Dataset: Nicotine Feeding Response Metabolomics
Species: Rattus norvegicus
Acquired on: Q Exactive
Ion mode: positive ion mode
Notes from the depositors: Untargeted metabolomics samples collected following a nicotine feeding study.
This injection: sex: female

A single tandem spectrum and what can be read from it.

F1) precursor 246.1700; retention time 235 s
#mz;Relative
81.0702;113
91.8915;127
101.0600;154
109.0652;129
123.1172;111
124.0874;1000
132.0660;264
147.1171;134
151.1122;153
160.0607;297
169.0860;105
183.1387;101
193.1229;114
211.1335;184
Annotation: Precursor loses H2O + NH3 to 211.1335. Tentative composition C12H24NO4+. Estimated probability 0.50.
